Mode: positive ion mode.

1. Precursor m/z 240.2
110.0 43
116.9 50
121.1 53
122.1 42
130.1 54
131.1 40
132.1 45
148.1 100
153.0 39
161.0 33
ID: Best ion formula, uncertain: C13H22NO3+. RT 1.2 min.

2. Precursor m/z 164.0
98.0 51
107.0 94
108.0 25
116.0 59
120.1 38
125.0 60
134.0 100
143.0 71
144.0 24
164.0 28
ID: Reads as inorganic or metal-containing ion. RT 1.3 min.

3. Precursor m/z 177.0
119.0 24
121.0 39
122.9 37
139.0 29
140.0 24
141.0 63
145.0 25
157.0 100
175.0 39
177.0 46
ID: Reads as inorganic or metal-containing ion. RT 1.3 min.

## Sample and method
Organism or sample type: Homo sapiens
Instrument: maXis
Sample metadata: method: Bruker maXis qTOF, positive mode, LC-MS/MS; extract: ethyl acetate then methanol; material: sputum; clinical group: cystic fibrosis
Project: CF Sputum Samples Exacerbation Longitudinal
